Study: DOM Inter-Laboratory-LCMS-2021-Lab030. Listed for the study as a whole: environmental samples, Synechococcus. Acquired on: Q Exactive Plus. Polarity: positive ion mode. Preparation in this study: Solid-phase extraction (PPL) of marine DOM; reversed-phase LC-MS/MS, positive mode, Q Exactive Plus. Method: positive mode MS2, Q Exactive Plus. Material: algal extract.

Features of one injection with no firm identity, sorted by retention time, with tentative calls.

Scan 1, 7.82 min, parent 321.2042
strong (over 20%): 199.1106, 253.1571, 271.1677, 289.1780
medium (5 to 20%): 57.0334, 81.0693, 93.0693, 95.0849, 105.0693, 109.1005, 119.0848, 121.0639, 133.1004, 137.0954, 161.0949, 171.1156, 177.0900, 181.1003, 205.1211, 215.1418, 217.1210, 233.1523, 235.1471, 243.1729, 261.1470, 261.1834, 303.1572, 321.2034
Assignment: Ion C19H29O4+, likely [M+H]+ of C19H28O4; structure open. Likely class: Fatty Acyls. Estimated probability 0.85.
Peak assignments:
57.0334 C3H5O+
81.0693 C6H9+
93.0693 C7H9+
95.0849 C7H11+
105.0693 C8H9+
109.1005 C8H13+
119.0848 C9H11+
121.0639 C8H9O+
133.1004 C10H13+
137.0954 C9H13O+
161.0949 C11H13O+
171.1156 C13H15+
177.0900 C11H13O2+
205.1211 C13H17O2+
215.1418 C15H19O+
217.1210 C14H17O2+
233.1523 C15H21O2+ (loss of C4H8O2)
235.1471 C18H19+ (loss of CH10O4)
243.1729 C17H23O+ (loss of C2H6O3)
253.1571 C18H21O+ (loss of CH8O3)
261.1470 C16H21O3+ (loss of C3H8O)
261.1834 C17H25O2+ (loss of C2H4O2)
271.1677 C18H23O2+ (loss of CH6O2)
289.1780 C18H25O3+ (loss of CH4O)
321.2034 C19H29O4+ precursor

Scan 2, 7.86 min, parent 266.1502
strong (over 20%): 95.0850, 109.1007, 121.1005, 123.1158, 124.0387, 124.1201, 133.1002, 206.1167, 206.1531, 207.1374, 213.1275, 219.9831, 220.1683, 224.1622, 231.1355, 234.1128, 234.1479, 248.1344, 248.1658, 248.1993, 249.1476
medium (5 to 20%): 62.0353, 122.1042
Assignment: Composition C13H25KNO2+; not identified further. This ion alone may not settle the call.

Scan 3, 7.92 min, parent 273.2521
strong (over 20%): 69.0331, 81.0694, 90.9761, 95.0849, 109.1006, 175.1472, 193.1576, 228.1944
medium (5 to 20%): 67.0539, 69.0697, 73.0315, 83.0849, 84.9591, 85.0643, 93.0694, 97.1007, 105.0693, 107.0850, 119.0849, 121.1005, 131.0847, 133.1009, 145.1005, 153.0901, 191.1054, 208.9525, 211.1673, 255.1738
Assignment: Precursor loses C2H7N to 228.1944. Small ions: 97.1007 C7H13+, 85.0643 C5H9O+, 83.0849 C6H11+, 69.0697 C5H9+, 69.0331 C4H5O+, 67.0539 C5H7+. Formula candidates: C15H33N2O2+ (score 0.26, explains 68%).

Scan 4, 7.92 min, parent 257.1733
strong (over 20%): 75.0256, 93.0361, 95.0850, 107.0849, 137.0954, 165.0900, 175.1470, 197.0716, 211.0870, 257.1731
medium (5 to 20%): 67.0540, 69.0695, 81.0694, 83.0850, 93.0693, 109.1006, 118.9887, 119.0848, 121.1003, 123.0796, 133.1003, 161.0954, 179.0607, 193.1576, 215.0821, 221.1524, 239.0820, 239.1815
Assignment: Composition C14H25O4+; not identified further. A better scan would help confirm this. Much of the strong signal is not assigned to this ion.

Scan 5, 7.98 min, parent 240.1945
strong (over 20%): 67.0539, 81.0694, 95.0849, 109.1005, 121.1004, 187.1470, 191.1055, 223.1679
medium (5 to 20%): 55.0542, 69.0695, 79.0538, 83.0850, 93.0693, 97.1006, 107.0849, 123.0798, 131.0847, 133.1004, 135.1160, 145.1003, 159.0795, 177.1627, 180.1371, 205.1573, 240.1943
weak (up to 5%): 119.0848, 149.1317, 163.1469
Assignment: Composition C14H26NO2+; not identified further. Estimated probability 0.99.
Peak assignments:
55.0542 C4H7+
67.0539 C5H7+
69.0695 C5H9+
79.0538 C6H7+
81.0694 C6H9+
83.0850 C6H11+
93.0693 C7H9+
95.0849 C7H11+
97.1006 C7H13+
107.0849 C8H11+
109.1005 C8H13+
119.0848 C9H11+
121.1004 C9H13+
123.0798 C8H11O+
131.0847 C10H11+
135.1160 C10H15+
145.1003 C11H13+ (loss of C3H13NO2)
149.1317 C11H17+ (loss of C3H9NO2)
163.1469 C12H19+ (loss of C2H7NO2)
177.1627 C13H21+ (loss of CH5NO2)
180.1371 C11H18NO+ (loss of C3H8O)
187.1470 C14H19+ (loss of 2 H2O + NH3)
205.1573 C14H21O+ (loss of H2O + NH3)
223.1679 C14H23O2+ (loss of NH3)
240.1943 C14H26NO2+ precursor

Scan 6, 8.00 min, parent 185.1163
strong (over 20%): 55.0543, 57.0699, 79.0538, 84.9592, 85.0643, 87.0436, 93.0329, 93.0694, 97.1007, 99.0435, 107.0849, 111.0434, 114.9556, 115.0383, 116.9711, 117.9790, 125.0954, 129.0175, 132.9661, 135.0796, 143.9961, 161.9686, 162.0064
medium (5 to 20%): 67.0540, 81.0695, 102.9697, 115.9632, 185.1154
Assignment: Ion C10H17O3+, likely [M+H]+ of C10H16O3; structure open. Estimated probability 0.76.
Peak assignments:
55.0543 C4H7+
57.0699 C4H9+
67.0540 C5H7+
79.0538 C6H7+
81.0695 C6H9+
85.0643 C5H9O+
87.0436 C4H7O2+ (loss of C6H10O)
93.0329 C6H5O+ (loss of C4H12O2)
93.0694 C7H9+ (loss of C3H8O3)
97.1007 C7H13+ (loss of C3H4O3)
99.0435 C5H7O2+ (loss of C5H10O)
107.0849 C8H11+ (loss of C2H6O3)
111.0434 C6H7O2+ (loss of C4H10O)
115.0383 C5H7O3+ (loss of C5H10)
125.0954 C8H13O+ (loss of C2H4O2)
135.0796 C9H11O+ (loss of CH6O2)
185.1154 C10H17O3+ precursor

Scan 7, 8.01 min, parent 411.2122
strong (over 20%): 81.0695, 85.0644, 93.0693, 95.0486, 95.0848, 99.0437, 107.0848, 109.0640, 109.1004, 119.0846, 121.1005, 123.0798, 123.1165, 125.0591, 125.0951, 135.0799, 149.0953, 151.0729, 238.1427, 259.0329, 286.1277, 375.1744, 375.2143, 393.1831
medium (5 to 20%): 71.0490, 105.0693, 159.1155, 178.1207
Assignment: Ion C20H36KO6+, likely [M+K]+ of C20H36O6; structure open. This ion alone may not settle the call. Estimated probability 0.83.
Peak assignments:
71.0490 C4H7O+
81.0695 C6H9+
85.0644 C5H9O+
93.0693 C7H9+
95.0486 C6H7O+
95.0848 C7H11+
99.0437 C5H7O2+
105.0693 C8H9+
107.0848 C8H11+
109.0640 C7H9O+
109.1004 C8H13+
119.0846 C9H11+
121.1005 C9H13+
123.0798 C8H11O+
123.1165 C9H15+
125.0591 C7H9O2+
125.0951 C8H13O+
135.0799 C9H11O+
149.0953 C10H13O+
159.1155 C12H15+

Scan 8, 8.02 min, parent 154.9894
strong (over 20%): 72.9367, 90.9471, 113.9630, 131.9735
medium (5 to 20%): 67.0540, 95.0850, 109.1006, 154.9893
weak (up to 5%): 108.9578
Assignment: Reads as inorganic or metal-containing ion. Estimated probability 0.80.

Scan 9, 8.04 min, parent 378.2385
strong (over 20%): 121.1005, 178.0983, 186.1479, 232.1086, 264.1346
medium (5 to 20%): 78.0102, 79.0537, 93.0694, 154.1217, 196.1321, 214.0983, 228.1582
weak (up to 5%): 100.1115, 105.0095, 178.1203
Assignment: Tentative composition C18H37NO5P+. This spectrum alone may not be enough to confirm it. Estimated probability 0.51.
Peak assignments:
79.0537 C6H7+
93.0694 C7H9+
100.1115 C6H14N+
121.1005 C9H13+
154.1217 C9H16NO+
186.1479 C10H20NO2+
196.1321 C11H18NO2+
232.1086 C10H19NO3P+
264.1346 C11H23NO4P+

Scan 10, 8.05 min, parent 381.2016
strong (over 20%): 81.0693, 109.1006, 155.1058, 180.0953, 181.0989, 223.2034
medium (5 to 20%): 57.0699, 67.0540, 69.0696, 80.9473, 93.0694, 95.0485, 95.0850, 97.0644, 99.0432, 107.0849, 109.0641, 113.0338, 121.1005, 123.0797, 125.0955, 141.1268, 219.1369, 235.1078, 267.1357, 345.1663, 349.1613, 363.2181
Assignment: Ion C19H34KO5+, likely [M+K]+ of C19H34O5; structure open. This ion alone may not settle the call. Estimated probability 0.86.
Peak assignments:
57.0699 C4H9+
67.0540 C5H7+
69.0696 C5H9+
81.0693 C6H9+
93.0694 C7H9+
95.0485 C6H7O+
95.0850 C7H11+
97.0644 C6H9O+
99.0432 C5H7O2+
107.0849 C8H11+
109.0641 C7H9O+
109.1006 C8H13+
121.1005 C9H13+
123.0797 C8H11O+
125.0955 C8H13O+
141.1268 C9H17O+
155.1058 C9H15O2+
223.2034 C15H27O+
235.1078 C12H20KO2+

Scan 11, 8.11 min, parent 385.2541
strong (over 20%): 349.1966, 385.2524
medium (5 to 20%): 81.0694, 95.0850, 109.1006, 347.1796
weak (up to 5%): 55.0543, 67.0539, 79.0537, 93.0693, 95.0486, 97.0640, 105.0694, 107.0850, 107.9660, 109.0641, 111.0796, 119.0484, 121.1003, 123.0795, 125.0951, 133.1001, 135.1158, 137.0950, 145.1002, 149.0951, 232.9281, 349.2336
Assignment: Precursor loses 2 H2O to 349.2336. Small ions: 149.0951 C10H13O+, 145.1002 C11H13+, 137.0950 C9H13O+, 135.1158 C10H15+, 133.1001 C10H13+, 125.0951 C8H13O+, 123.0795 C8H11O+, 121.1003 C9H13+, 111.0796 C7H11O+, 109.1006 C8H13+, 109.0641 C7H9O+, 107.0850 C8H11+, 105.0694 C8H9+, 97.0640 C6H9O+, 95.0850 C7H11+, 95.0486 C6H7O+, 93.0693 C7H9+, 81.0694 C6H9+, 79.0537 C6H7+, 67.0539 C5H7+, 55.0543 C4H7+.

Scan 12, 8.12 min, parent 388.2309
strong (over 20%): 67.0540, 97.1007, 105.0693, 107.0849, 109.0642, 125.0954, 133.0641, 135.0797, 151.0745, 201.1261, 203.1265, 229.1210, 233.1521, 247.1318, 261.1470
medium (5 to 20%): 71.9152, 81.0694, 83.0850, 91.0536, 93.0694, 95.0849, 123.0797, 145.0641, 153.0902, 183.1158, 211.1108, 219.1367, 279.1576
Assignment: Ion C19H34NO7+, likely [M+NH4]+ of C19H30O7; structure open. Estimated probability 0.82.
Peak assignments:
67.0540 C5H7+
81.0694 C6H9+
83.0850 C6H11+
91.0536 C7H7+
93.0694 C7H9+
95.0849 C7H11+
97.1007 C7H13+
105.0693 C8H9+
107.0849 C8H11+
109.0642 C7H9O+
123.0797 C8H11O+
125.0954 C8H13O+
133.0641 C9H9O+
135.0797 C9H11O+
145.0641 C10H9O+
151.0745 C9H11O2+
153.0902 C9H13O2+
183.1158 C14H15+
201.1261 C14H17O+
203.1265 C10H19O4+
211.1108 C15H15O+
261.1470 C16H21O3+
279.1576 C16H23O4+

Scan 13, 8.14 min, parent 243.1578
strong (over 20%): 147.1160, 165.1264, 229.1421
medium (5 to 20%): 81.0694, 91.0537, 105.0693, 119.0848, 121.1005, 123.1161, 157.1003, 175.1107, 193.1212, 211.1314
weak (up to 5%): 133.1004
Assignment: Tentatively the lipid FA 12:2;O2 methyl ester (C13H22O4, [M+H]+). Estimated probability 0.55.
Peak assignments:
81.0694 C6H9+
91.0537 C7H7+
105.0693 C8H9+
119.0848 C9H11+
121.1005 C9H13+
123.1161 C9H15+
133.1004 C10H13+
147.1160 C11H15+ (loss of C2H8O4)
157.1003 C12H13+ (loss of CH10O4)
165.1264 C11H17O+ (loss of C2H6O3)
175.1107 C12H15O+ (loss of CH8O3)
193.1212 C12H17O2+ (loss of CH6O2)
211.1314 C12H19O3+ (loss of CH4O)
229.1421 C12H21O4+ (loss of CH2)

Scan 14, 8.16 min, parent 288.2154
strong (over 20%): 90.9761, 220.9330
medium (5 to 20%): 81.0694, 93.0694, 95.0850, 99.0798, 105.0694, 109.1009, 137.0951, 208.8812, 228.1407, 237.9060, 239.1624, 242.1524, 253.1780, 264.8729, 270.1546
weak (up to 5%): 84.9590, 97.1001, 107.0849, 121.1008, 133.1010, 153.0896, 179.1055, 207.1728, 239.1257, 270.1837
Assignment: Composition C15H30NO4+; not identified further. A better scan would help confirm this.

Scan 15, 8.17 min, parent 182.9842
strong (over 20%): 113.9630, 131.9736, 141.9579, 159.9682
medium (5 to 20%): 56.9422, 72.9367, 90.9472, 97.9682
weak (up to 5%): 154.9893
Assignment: Reads as inorganic or metal-containing ion. Estimated probability 0.80.

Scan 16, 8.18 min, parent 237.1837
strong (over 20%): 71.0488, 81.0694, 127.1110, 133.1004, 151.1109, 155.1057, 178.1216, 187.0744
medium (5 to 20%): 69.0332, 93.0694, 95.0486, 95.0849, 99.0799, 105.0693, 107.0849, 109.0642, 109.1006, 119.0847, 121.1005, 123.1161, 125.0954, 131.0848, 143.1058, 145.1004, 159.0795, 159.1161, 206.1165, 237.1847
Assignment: Composition C15H25O2+; not identified further. Estimated probability 1.00.
Peak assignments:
69.0332 C4H5O+
71.0488 C4H7O+
81.0694 C6H9+
93.0694 C7H9+
95.0486 C6H7O+
95.0849 C7H11+
99.0799 C6H11O+
105.0693 C8H9+
107.0849 C8H11+
109.0642 C7H9O+
109.1006 C8H13+
119.0847 C9H11+
121.1005 C9H13+
123.1161 C9H15+
125.0954 C8H13O+
127.1110 C8H15O+
133.1004 C10H13+
143.1058 C8H15O2+ (loss of C7H10)
151.1109 C10H15O+ (loss of C5H10O)
155.1057 C9H15O2+ (loss of C6H10)
159.1161 C12H15+ (loss of C3H10O2)
237.1847 C15H25O2+ precursor

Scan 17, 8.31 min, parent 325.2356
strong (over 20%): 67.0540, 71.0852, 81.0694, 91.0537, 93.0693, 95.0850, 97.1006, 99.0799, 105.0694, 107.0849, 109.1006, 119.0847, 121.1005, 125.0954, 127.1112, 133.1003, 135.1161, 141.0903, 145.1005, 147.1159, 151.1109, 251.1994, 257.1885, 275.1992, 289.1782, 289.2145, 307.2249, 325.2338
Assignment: Precursor loses H2O to 307.2249, 2 H2O to 289.2145. Small ions: 151.1109 C10H15O+, 147.1159 C11H15+, 141.0903 C8H13O2+, 135.1161 C10H15+, 133.1003 C10H13+, 127.1112 C8H15O+, 125.0954 C8H13O+, 121.1005 C9H13+, 119.0847 C9H11+, 109.1006 C8H13+, 107.0849 C8H11+, 105.0694 C8H9+, 99.0799 C6H11O+, 97.1006 C7H13+, 95.0850 C7H11+, 93.0693 C7H9+, 91.0537 C7H7+, 81.0694 C6H9+, 71.0852 C5H11+, 67.0540 C5H7+. Possible markers: 91.0537 (benzyl or tropylium).

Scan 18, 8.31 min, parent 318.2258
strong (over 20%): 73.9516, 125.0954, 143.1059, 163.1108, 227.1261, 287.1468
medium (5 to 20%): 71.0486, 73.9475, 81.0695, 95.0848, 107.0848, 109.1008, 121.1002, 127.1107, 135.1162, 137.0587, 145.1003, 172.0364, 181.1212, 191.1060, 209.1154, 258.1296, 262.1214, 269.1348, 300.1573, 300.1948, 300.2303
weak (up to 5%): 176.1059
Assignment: Composition C16H32NO5+; not identified further. A better scan would help confirm this.

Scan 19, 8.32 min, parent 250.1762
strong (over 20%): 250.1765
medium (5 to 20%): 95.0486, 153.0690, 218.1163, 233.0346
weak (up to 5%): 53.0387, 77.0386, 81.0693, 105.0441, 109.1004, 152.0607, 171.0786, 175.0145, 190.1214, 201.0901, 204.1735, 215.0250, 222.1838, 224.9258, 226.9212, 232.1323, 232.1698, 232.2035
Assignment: Composition C13H25NNaO2+; not identified further. This ion alone may not settle the call.
